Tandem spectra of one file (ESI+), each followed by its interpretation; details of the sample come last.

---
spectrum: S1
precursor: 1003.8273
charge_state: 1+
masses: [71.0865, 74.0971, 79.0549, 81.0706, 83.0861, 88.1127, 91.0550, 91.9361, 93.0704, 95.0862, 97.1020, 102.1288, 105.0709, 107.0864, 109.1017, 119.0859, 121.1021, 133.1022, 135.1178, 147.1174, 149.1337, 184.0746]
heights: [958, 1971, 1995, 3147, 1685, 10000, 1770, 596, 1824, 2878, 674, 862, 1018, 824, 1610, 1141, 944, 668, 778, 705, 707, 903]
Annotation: Low-mass fragments fit 149.1337 C11H17+, 147.1174 C11H15+, 135.1178 C10H15+, 133.1022 C10H13+, 121.1021 C9H13+, 119.0859 C9H11+, 109.1017 C8H13+, 107.0864 C8H11+, 105.0709 C8H9+, 102.1288 C6H16N+, 97.1020 C7H13+, 95.0862 C7H11+, 93.0704 C7H9+, 91.0550 C7H7+, 88.1127 C5H14N+, 83.0861 C6H11+, 81.0706 C6H9+, 79.0549 C6H7+, 74.0971 C4H12N+, 71.0865 C5H11+. Commonly read as 91.0550 (benzyl or tropylium), though other structures fit. Retention time: 11.1 min.

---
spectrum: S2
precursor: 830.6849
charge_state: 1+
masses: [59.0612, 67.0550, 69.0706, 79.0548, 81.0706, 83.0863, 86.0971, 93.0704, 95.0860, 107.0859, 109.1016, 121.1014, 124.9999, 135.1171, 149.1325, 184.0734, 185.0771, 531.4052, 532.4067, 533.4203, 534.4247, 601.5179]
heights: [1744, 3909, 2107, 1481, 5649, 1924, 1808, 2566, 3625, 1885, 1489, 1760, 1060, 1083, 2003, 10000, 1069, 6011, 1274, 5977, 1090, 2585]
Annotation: Low-mass fragments fit 149.1325 C11H17+, 135.1171 C10H15+, 121.1014 C9H13+, 109.1016 C8H13+, 107.0859 C8H11+, 95.0860 C7H11+, 93.0704 C7H9+, 86.0971 C5H12N+, 83.0863 C6H11+, 81.0706 C6H9+, 79.0548 C6H7+, 69.0706 C5H9+, 67.0550 C5H7+, 59.0612 C2H7N2+. Retention time: 11.1 min.

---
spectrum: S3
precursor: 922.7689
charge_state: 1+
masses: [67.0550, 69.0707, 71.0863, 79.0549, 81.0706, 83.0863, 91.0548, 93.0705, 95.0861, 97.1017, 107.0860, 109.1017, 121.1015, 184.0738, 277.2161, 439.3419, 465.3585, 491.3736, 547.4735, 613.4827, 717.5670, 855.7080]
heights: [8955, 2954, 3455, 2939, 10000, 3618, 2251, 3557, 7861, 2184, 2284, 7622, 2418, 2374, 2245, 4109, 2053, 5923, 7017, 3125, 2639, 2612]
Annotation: Low-mass fragments fit 121.1015 C9H13+, 109.1017 C8H13+, 107.0860 C8H11+, 97.1017 C7H13+, 95.0861 C7H11+, 93.0705 C7H9+, 91.0548 C7H7+, 83.0863 C6H11+, 81.0706 C6H9+, 79.0549 C6H7+, 71.0863 C5H11+, 69.0707 C5H9+, 67.0550 C5H7+. Commonly read as 91.0548 (benzyl or tropylium), though other structures fit. Retention time: 11.1 min.

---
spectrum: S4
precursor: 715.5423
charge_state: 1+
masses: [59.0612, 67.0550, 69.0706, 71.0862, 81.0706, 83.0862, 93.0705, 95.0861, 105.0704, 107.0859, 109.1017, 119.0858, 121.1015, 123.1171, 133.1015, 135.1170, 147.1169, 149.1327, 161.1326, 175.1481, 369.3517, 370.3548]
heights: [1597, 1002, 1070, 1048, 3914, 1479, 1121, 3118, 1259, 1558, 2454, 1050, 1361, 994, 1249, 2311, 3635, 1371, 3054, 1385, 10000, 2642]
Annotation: Low-mass fragments fit 161.1326 C12H17+, 149.1327 C11H17+, 147.1169 C11H15+, 135.1170 C10H15+, 133.1015 C10H13+, 123.1171 C9H15+, 121.1015 C9H13+, 119.0858 C9H11+, 109.1017 C8H13+, 107.0859 C8H11+, 105.0704 C8H9+, 95.0861 C7H11+, 93.0705 C7H9+, 83.0862 C6H11+, 81.0706 C6H9+, 71.0862 C5H11+, 69.0706 C5H9+, 67.0550 C5H7+, 59.0612 C2H7N2+. Retention time: 11.1 min.

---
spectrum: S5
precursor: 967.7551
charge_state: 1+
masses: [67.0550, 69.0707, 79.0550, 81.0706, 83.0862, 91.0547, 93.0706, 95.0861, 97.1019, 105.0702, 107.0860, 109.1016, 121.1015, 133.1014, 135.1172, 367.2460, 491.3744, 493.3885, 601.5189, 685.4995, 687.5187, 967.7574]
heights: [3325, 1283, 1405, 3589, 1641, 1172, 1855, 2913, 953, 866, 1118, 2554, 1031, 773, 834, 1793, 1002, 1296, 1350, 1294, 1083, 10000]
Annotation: Low-mass fragments fit 135.1172 C10H15+, 133.1014 C10H13+, 121.1015 C9H13+, 109.1016 C8H13+, 107.0860 C8H11+, 105.0702 C8H9+, 97.1019 C7H13+, 95.0861 C7H11+, 93.0706 C7H9+, 91.0547 C7H7+, 83.0862 C6H11+, 81.0706 C6H9+, 79.0550 C6H7+, 69.0707 C5H9+, 67.0550 C5H7+. Commonly read as 91.0547 (benzyl or tropylium), though other structures fit. Retention time: 11.1 min.

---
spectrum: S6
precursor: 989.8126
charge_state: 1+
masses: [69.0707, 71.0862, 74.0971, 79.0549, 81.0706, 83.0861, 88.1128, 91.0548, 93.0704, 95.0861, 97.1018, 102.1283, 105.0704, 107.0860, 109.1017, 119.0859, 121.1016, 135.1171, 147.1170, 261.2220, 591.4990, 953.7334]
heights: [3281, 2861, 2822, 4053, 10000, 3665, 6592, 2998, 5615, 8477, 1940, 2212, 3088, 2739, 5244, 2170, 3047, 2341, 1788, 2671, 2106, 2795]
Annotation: Low-mass fragments fit 147.1170 C11H15+, 135.1171 C10H15+, 121.1016 C9H13+, 119.0859 C9H11+, 109.1017 C8H13+, 107.0860 C8H11+, 105.0704 C8H9+, 102.1283 C6H16N+, 97.1018 C7H13+, 95.0861 C7H11+, 93.0704 C7H9+, 91.0548 C7H7+, 88.1128 C5H14N+, 83.0861 C6H11+, 81.0706 C6H9+, 79.0549 C6H7+, 74.0971 C4H12N+, 71.0862 C5H11+, 69.0707 C5H9+. Commonly read as 91.0548 (benzyl or tropylium), though other structures fit. Retention time: 11.1 min.

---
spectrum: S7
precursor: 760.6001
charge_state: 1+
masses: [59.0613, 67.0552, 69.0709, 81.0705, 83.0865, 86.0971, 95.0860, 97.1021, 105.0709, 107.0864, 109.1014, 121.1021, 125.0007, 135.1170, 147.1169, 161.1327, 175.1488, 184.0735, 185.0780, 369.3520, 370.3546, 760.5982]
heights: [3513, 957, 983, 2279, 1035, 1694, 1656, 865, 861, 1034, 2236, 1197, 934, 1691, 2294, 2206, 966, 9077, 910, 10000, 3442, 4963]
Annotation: Low-mass fragments fit 161.1327 C12H17+, 147.1169 C11H15+, 135.1170 C10H15+, 121.1021 C9H13+, 109.1014 C8H13+, 107.0864 C8H11+, 105.0709 C8H9+, 97.1021 C7H13+, 95.0860 C7H11+, 86.0971 C5H12N+, 83.0865 C6H11+, 81.0705 C6H9+, 69.0709 C5H9+, 67.0552 C5H7+, 59.0613 C2H7N2+. Retention time: 11.1 min.

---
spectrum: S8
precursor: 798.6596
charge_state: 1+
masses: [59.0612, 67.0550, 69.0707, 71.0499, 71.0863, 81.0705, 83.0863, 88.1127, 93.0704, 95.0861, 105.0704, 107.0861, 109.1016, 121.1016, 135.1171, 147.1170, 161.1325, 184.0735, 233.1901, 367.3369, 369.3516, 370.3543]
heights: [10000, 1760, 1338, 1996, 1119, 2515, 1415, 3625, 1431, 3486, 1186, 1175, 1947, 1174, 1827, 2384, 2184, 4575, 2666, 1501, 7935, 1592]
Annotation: Low-mass fragments fit 161.1325 C12H17+, 147.1170 C11H15+, 135.1171 C10H15+, 121.1016 C9H13+, 109.1016 C8H13+, 107.0861 C8H11+, 105.0704 C8H9+, 95.0861 C7H11+, 93.0704 C7H9+, 88.1127 C5H14N+, 83.0863 C6H11+, 81.0705 C6H9+, 71.0863 C5H11+, 71.0499 C4H7O+, 69.0707 C5H9+, 67.0550 C5H7+, 59.0612 C2H7N2+. Retention time: 11.1 min.

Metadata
Species: Homo sapiens
Material: plasma
Extract: chloroform/methanol (2:1)
Project: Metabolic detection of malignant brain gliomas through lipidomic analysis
